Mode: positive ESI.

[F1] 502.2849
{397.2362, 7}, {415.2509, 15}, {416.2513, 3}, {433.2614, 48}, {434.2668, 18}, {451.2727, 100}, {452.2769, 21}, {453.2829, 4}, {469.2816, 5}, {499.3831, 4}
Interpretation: Tentative formulas, best first: C25H44NO7S+ (80% of fragment height). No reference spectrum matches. tR 454 s.

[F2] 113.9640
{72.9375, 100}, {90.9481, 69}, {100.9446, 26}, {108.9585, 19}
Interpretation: Likely inorganic or metal-containing ion. Confidence 0.80. tR 748 s.

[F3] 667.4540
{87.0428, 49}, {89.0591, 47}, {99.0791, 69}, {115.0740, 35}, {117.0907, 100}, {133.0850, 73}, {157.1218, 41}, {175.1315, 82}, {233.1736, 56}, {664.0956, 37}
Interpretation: By mass alone: 89.0591 C4H9O2+. Possible markers: 89.0591 (polyethylene glycol unit). No confident formula. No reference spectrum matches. tR 588 s.

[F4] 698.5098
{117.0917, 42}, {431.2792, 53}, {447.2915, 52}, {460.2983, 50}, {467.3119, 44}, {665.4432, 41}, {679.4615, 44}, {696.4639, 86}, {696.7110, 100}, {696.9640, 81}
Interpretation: By mass alone: 117.0917 C6H13O2+. No confident formula. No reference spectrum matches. tR 723 s.

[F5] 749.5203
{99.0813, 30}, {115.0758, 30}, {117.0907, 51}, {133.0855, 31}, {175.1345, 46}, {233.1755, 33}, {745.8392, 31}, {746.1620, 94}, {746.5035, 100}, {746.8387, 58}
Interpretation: By mass alone: 99.0813 C6H11O+. No confident formula. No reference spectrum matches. tR 651 s.

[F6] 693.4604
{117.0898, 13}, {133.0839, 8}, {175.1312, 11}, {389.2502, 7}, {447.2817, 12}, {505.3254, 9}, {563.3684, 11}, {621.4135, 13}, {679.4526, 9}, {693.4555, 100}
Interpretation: No confident formula. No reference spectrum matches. tR 618 s.

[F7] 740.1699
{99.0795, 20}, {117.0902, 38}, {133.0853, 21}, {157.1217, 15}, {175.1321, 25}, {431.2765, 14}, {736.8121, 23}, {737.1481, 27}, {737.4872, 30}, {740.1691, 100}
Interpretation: No confident formula. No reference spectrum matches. tR 619 s.

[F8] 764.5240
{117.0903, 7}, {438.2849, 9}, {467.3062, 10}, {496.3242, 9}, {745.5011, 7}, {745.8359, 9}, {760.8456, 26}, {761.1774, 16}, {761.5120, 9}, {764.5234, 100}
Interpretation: No confident formula. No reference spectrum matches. tR 707 s.

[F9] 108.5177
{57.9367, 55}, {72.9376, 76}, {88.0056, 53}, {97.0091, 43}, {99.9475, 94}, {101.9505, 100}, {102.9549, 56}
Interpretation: Likely inorganic or metal-containing ion. This scan alone may not settle the call. Confidence 0.69. tR 739 s.

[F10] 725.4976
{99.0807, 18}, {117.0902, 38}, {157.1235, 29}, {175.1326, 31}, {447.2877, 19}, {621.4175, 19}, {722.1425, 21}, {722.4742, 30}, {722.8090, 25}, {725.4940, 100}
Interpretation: No confident formula. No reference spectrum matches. tR 621 s.

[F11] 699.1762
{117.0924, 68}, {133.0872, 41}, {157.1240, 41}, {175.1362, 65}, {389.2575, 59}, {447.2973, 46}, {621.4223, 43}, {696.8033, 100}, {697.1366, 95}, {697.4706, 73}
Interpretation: By mass alone: 133.0872 C6H13O3+. Possible markers: 133.0872 (polyethylene glycol unit). No confident formula. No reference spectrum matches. tR 647 s.

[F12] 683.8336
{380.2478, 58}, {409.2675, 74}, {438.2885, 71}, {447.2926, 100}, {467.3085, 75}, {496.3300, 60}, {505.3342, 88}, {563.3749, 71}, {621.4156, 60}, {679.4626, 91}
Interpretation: No confident formula. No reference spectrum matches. tR 724 s.

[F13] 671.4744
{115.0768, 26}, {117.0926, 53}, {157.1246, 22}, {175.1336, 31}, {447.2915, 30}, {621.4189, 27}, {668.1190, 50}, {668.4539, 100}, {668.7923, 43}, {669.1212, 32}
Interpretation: No confident formula. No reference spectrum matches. tR 649 s.

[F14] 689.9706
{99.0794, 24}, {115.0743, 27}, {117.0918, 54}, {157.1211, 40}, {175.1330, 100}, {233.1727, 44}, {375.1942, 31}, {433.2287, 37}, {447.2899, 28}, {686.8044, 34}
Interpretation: By mass alone: 117.0918 C6H13O2+. No confident formula. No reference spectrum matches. tR 527 s.

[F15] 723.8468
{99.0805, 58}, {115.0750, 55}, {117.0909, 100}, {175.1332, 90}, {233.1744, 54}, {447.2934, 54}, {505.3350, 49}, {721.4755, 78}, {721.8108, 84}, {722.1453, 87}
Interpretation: No confident formula. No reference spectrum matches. tR 622 s.

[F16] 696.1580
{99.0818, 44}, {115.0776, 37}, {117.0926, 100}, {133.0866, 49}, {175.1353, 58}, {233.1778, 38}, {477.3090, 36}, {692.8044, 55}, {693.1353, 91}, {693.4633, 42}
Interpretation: By mass alone: 133.0866 C6H13O3+. Possible markers: 133.0866 (polyethylene glycol unit). No confident formula. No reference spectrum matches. tR 627 s.

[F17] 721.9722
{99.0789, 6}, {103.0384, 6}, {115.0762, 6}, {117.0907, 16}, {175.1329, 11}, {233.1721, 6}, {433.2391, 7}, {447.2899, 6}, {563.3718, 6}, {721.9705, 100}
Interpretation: By mass alone: 115.0762 C6H11O2+, 103.0384 C4H7O3+. No confident formula. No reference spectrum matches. tR 540 s.

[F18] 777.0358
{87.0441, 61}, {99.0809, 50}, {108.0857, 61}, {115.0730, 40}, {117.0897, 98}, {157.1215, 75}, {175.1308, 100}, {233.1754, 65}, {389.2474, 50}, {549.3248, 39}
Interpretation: By mass alone: 99.0809 C6H11O+, 87.0441 C4H7O2+. No confident formula. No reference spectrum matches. tR 564 s.

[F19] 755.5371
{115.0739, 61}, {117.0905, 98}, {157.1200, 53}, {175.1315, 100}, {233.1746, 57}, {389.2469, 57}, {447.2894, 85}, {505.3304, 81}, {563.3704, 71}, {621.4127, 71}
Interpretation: No confident formula. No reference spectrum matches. tR 591 s.

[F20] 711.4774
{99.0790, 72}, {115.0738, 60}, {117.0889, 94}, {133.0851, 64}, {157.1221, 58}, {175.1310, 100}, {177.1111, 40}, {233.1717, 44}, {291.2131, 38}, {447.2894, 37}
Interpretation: No confident formula. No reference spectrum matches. tR 582 s.

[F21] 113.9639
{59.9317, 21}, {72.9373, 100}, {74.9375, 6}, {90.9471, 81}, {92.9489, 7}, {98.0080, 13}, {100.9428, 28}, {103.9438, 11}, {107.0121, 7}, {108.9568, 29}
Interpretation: Likely inorganic or metal-containing ion. Confidence 0.80. tR 742 s.

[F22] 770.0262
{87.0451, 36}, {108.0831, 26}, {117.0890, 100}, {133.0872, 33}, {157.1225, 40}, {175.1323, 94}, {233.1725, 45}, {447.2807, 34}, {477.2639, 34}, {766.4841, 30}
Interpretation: By mass alone: 133.0872 C6H13O3+, 87.0451 C4H7O2+. Possible markers: 133.0872 (polyethylene glycol unit). No confident formula. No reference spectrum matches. tR 547 s.

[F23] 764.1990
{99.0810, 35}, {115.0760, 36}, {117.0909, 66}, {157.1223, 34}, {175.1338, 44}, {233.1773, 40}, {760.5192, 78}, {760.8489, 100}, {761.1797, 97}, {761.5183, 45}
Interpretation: By mass alone: 115.0760 C6H11O2+, 99.0810 C6H11O+. No confident formula. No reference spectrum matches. tR 649 s.

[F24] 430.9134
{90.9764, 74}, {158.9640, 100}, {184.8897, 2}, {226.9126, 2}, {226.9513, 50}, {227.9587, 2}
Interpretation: Likely inorganic or metal-containing ion. Confidence 0.80. tR 736 s.

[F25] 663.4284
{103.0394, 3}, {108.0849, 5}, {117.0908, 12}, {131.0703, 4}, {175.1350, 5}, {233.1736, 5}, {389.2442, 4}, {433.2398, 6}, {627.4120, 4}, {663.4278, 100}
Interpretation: By mass alone: 103.0394 C4H7O3+. No confident formula. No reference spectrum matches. tR 516 s.

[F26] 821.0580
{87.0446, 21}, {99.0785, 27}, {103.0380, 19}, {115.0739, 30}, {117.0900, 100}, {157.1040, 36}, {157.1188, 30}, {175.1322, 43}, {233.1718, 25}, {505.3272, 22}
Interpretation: By mass alone: 87.0446 C4H7O2+. No confident formula. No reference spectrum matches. tR 557 s.

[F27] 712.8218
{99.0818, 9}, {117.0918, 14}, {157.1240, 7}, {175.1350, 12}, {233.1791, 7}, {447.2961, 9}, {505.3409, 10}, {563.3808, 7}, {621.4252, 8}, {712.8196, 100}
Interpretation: By mass alone: 117.0918 C6H13O2+. No confident formula. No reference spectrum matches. tR 628 s.

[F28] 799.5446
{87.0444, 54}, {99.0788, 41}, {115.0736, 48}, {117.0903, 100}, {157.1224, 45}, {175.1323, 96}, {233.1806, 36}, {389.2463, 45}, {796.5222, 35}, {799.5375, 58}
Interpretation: By mass alone: 87.0444 C4H7O2+. No confident formula. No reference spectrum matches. tR 562 s.

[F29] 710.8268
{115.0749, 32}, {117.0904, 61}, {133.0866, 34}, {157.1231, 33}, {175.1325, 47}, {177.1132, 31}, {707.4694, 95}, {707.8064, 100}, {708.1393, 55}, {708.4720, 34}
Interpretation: By mass alone: 133.0866 C6H13O3+. Possible markers: 133.0866 (polyethylene glycol unit). No confident formula. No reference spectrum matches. tR 623 s.

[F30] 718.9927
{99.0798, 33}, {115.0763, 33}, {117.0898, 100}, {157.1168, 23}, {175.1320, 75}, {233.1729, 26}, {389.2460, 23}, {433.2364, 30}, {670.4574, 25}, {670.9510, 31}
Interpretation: By mass alone: 115.0763 C6H11O2+. No confident formula. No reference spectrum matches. tR 539 s.

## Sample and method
Source: Rattus norvegicus
MS platform: impact
Sample metadata: method: C18 reversed-phase UHPLC, positive mode, Bruker maXis Impact; material: cecal content
Accession: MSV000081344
